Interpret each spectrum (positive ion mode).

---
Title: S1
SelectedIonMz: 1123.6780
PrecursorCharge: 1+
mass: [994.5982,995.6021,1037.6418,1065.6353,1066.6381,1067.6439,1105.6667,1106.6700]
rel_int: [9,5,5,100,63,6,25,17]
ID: Tentative composition C60H92N8NaO11+. (p = 0.59). tR 17.6 min. Collision energy 35.
Assigned peaks: m/z 1105.6667 C60H90N8NaO10+ loss of H2O; m/z 1065.6353 C57H86N8NaO10+ loss of C3H6O; m/z 994.5982 C54H81N7NaO9+
Candidates for C60H92N8O11 [M+Na]+, with the chance of each: Aureobasidin A, CCC(C)C1NC(=O)C2CCCN2C(=O)C(Cc2ccccc2)N(C)C(=O)C(Cc2ccccc2)NC(=O)C(C(C)C)N(C)C(=O)C(C(C)CC)OC(=O)C(C(C)(C)O)N(C)C(=O)C(CC(C)C)NC(=O)C(C(C)C)N(C)C1=O, p=29%; other, p=71%

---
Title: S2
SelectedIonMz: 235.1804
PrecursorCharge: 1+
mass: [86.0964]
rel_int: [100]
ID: Likely formula C14H22N2O ([M+H]+, ion C14H23N2O+). (p = 0.92). tR 17.9 min. Collision energy 35.
Assigned peaks: m/z 86.0964 C5H12N+

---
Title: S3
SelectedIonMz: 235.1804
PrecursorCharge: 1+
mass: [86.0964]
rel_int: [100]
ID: Likely formula C14H22N2O ([M+H]+, ion C14H23N2O+). This scan alone may not settle the call. (p = 0.85). tR 18.1 min. Collision energy 35.
Assigned peaks: m/z 86.0964 C5H12N+

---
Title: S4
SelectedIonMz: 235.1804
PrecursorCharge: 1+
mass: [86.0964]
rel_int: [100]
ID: Likely formula C14H22N2O ([M+H]+, ion C14H23N2O+). (p = 0.92). tR 18.8 min. Collision energy 35.
Assigned peaks: m/z 86.0964 C5H12N+

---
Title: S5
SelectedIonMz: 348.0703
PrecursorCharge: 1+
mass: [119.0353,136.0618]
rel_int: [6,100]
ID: [M+H]+ of C10H14N5O7P; best candidate, uncertain: adenosine 5'-monophosphate, Nc1ncnc2c1ncn2C1OC(COP(=O)(O)O)C(O)C1O. (p = 0.57). tR 19.0 min. Collision energy 35.
Assigned peaks: m/z 136.0618 C5H6N5+; m/z 119.0353 C5H3N4+
Candidates for C10H14N5O7P [M+H]+, with the chance of each: adenosine 5'-monophosphate, Nc1ncnc2c1ncn2C1OC(COP(=O)(O)O)C(O)C1O, p=57%; 3'-AMP, Nc1ncnc2c1ncn2C1OC(CO)C(OP(=O)(O)O)C1O, p=5%; 2'-Adenylic acid, Nc1ncnc2c1ncn2C1OC(CO)C(O)C1OP(=O)(O)O, p=4%; other, p=34%

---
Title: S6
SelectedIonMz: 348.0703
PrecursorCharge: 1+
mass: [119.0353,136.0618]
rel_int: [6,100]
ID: Tentatively adenosine 5'-monophosphate, Nc1ncnc2c1ncn2C1OC(COP(=O)(O)O)C(O)C1O or a related isomer (C10H14N5O7P, [M+H]+). (p = 0.52). tR 19.5 min. Collision energy 35.
Assigned peaks: m/z 136.0618 C5H6N5+; m/z 119.0353 C5H3N4+
Candidates for C10H14N5O7P [M+H]+, with the chance of each: 2'-Adenylic acid, Nc1ncnc2c1ncn2C1OC(CO)C(O)C1OP(=O)(O)O, p=18%; adenosine 5'-monophosphate, Nc1ncnc2c1ncn2C1OC(COP(=O)(O)O)C(O)C1O, p=4%; other, p=78%

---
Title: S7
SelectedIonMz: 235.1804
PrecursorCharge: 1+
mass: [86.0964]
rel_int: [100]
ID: Likely formula C14H22N2O ([M+H]+, ion C14H23N2O+). (p = 0.92). tR 19.8 min. Collision energy 35.
Assigned peaks: m/z 86.0964 C5H12N+

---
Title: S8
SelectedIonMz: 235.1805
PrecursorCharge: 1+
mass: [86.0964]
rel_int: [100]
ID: Likely formula C14H22N2O ([M+H]+, ion C14H23N2O+). This scan alone may not settle the call. (p = 0.85). tR 20.8 min. Collision energy 35.
Assigned peaks: m/z 86.0964 C5H12N+

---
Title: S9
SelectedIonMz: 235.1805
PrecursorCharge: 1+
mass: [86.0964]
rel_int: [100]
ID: Likely formula C14H22N2O ([M+H]+, ion C14H23N2O+). This scan alone may not settle the call. (p = 0.85). tR 21.1 min. Collision energy 35.
Assigned peaks: m/z 86.0964 C5H12N+

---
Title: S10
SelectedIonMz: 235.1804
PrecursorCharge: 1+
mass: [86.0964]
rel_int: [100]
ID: Likely formula C14H22N2O ([M+H]+, ion C14H23N2O+). This scan alone may not settle the call. (p = 0.85). tR 21.8 min. Collision energy 35.
Assigned peaks: m/z 86.0964 C5H12N+

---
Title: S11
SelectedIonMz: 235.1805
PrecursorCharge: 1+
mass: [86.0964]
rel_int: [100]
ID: Likely formula C14H22N2O ([M+H]+, ion C14H23N2O+). This scan alone may not settle the call. (p = 0.85). tR 22.5 min. Collision energy 35.
Assigned peaks: m/z 86.0964 C5H12N+

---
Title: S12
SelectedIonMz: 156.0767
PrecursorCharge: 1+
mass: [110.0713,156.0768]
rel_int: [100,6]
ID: histidine, NC(Cc1c[nH]cn1)C(=O)O; C6H9N3O2, [M+H]+. No standard was run. (p = 0.92). tR 23.7 min. Collision energy 35.
Assigned peaks: m/z 156.0768 C6H10N3O2+ precursor; m/z 110.0713 C5H8N3+ histidine immonium
Candidates for C6H9N3O2 [M+H]+, with the chance of each: histidine, NC(Cc1c[nH]cn1)C(=O)O, p=92%; other, p=8%

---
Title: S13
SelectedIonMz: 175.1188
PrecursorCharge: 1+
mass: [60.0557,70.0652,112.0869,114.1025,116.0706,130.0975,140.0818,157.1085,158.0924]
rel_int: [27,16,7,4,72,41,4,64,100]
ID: [M+H]+ of C6H14N4O2, probably Arginine, NC(N)=NCCCC(N)C(=O)O. (p = 0.88). tR 24.0 min. Collision energy 35.
Assigned peaks: m/z 158.0924 C6H12N3O2+ loss of NH3; m/z 157.1085 C6H13N4O+ loss of H2O; m/z 140.0818 C6H10N3O+ loss of H2O + NH3; m/z 130.0975 C5H12N3O+ loss of CH3NO; m/z 116.0706 C5H10NO2+ loss of CH5N3; m/z 114.1025 C5H12N3+ loss of CH3NO2; m/z 112.0869 C5H10N3+ loss of CH5NO2; m/z 70.0652 C4H8N+
Candidates for C6H14N4O2 [M+H]+, with the chance of each: Arginine, NC(N)=NCCCC(N)C(=O)O, p=88%; other, p=12%

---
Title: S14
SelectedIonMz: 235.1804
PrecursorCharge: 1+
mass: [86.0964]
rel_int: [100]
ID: Likely formula C14H22N2O ([M+H]+, ion C14H23N2O+). This scan alone may not settle the call. (p = 0.85). tR 24.5 min. Collision energy 35.
Assigned peaks: m/z 86.0964 C5H12N+

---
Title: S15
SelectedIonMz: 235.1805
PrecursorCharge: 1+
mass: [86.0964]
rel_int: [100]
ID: Likely formula C14H22N2O ([M+H]+, ion C14H23N2O+). This scan alone may not settle the call. (p = 0.85). tR 24.8 min. Collision energy 35.
Assigned peaks: m/z 86.0964 C5H12N+

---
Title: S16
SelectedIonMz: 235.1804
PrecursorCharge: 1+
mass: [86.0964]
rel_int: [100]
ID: Likely formula C14H22N2O ([M+H]+, ion C14H23N2O+). This scan alone may not settle the call. (p = 0.85). tR 25.5 min. Collision energy 35.
Assigned peaks: m/z 86.0964 C5H12N+

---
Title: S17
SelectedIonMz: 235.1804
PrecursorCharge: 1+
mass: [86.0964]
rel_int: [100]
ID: Likely formula C14H22N2O ([M+H]+, ion C14H23N2O+). This scan alone may not settle the call. (p = 0.85). tR 26.3 min. Collision energy 35.
Assigned peaks: m/z 86.0964 C5H12N+

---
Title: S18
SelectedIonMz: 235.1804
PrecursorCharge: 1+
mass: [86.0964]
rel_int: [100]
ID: Likely formula C14H22N2O ([M+H]+, ion C14H23N2O+). This scan alone may not settle the call. (p = 0.85). tR 27.0 min. Collision energy 35.
Assigned peaks: m/z 86.0964 C5H12N+

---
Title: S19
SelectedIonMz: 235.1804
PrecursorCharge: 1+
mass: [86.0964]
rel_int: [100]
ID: Likely formula C14H22N2O ([M+H]+, ion C14H23N2O+). This scan alone may not settle the call. (p = 0.92). tR 28.3 min. Collision energy 35.
Assigned peaks: m/z 86.0964 C5H12N+

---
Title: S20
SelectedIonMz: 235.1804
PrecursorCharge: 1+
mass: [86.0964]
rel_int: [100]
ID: Likely formula C14H22N2O ([M+H]+, ion C14H23N2O+). This scan alone may not settle the call. (p = 0.92). tR 28.5 min. Collision energy 35.
Assigned peaks: m/z 86.0964 C5H12N+

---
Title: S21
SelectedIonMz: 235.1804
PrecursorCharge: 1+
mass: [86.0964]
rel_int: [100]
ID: Likely formula C14H22N2O ([M+H]+, ion C14H23N2O+). This scan alone may not settle the call. (p = 0.92). tR 29.3 min. Collision energy 35.
Assigned peaks: m/z 86.0964 C5H12N+

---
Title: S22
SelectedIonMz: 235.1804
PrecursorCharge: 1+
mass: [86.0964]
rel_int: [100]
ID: Likely formula C14H22N2O ([M+H]+, ion C14H23N2O+). This scan alone may not settle the call. (p = 0.85). tR 30.0 min. Collision energy 35.
Assigned peaks: m/z 86.0964 C5H12N+

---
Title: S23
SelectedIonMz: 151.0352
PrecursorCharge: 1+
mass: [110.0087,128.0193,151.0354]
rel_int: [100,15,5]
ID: Likely magnesium adduct ion: MgC5H7N2O2+. (p = 0.90). tR 30.9 min. Collision energy 35.

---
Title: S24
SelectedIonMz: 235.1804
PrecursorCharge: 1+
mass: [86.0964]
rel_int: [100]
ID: Likely formula C14H22N2O ([M+H]+, ion C14H23N2O+). This scan alone may not settle the call. (p = 0.85). tR 31.9 min. Collision energy 35.
Assigned peaks: m/z 86.0964 C5H12N+

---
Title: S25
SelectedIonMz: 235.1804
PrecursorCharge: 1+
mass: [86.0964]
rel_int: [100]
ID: Likely formula C14H22N2O ([M+H]+, ion C14H23N2O+). This scan alone may not settle the call. (p = 0.85). tR 32.3 min. Collision energy 35.
Assigned peaks: m/z 86.0964 C5H12N+

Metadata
Study organism: Chlamydomonas reinhardtii
Acquired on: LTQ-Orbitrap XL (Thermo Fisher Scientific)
Run details: strain: C-9; organism: Chlamydomonas reinhardtii
Dataset: Chlamydomonas reinhardtii metabolite analysis
